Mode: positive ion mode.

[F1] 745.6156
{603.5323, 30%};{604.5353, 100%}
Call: A weak lead: PE-Cer 40:1;O2, C42H85N2O6P, [M+H]+. (p = 0.57). tR 421 s.

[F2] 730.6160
{284.2941, 10%} [C18H38NO+];{550.5546, 63%} [C36H72NO2+];{568.5640, 100%} [C36H74NO3+];{730.6156, 48%} [precursor]
Call: Likely the lipid HexCer 36:0;O2 (C42H83NO8, [M+H]+). (p = 0.81). tR 423 s.

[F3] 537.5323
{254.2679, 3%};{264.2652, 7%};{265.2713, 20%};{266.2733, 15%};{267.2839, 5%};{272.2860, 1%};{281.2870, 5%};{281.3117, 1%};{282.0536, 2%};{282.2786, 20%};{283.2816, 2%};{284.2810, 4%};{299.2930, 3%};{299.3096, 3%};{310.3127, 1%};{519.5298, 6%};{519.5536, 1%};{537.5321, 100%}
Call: Tentative composition C34H69N2O2+. This spectrum alone may not be enough to confirm it. tR 431 s.

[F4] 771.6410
{184.0727, 100%} [C5H15NO4P+];{185.0762, 11%};{629.5467, 7%};{630.5508, 93%};{754.6162, 7%}
Call: A weak lead: SM 39:2;O2, C44H87N2O6P, [M+H]+. (p = 0.55). tR 431 s.

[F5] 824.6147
{184.0728, 12%} [C5H15NO4P+];{626.5917, 5%};{627.5826, 1%};{644.5889, 13%};{662.6055, 21%} [C42H80NO4+];{789.6417, 3%};{806.6439, 9%};{807.6329, 1%};{824.6164, 100%} [precursor]
Call: Tentative composition C47H87NO8P+. (p = 0.87). tR 432 s.

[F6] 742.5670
{305.2833, 2%} [C21H37O+];{339.2945, 2%};{341.2981, 2%};{404.2918, 3%};{476.3130, 3%} [C24H47NO6P+];{551.5056, 1%} [C35H67O4+];{569.5215, 1%};{587.5358, 30%} [C39H71O3+];{601.5207, 6%} [C39H69O4+];{627.5317, 18%} [C41H71O4+];{725.4937, 4%};{742.5704, 100%} [precursor]
Call: Tentative composition C42H81NO7P+. tR 446 s.

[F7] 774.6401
{184.0733, 25%} [C9H12O4+•];{576.5670, 5%} [C38H74NO2+];{594.5804, 60%} [C38H76NO3+];{612.5899, 100%} [C38H78NO4+];{633.5676, 10%} [C37H77O7+]
Call: Likely the lipid HexCer 38:0;O3 (C44H87NO9, [M+H]+). (p = 0.74). tR 448 s.

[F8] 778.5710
{387.2884, 39%} [C25H39O3+];{389.3045, 4%} [C25H41O3+];{390.2762, 2%};{392.2918, 18%};{510.2944, 3%} [C27H45NO6P+];{637.5490, 16%};{760.5616, 2%} [C45H79NO6P+ (H2O lost)];{778.5715, 100%} [precursor]
Call: A weak lead: PE O-40:6, C45H80NO7P, [M+H]+. (p = 0.55). tR 448 s.

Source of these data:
Organism: Mus musculus
Run details: material: sciatic nerve; time: 16 weeks of age; treatment: control diet; strain: C57BL/6
Study: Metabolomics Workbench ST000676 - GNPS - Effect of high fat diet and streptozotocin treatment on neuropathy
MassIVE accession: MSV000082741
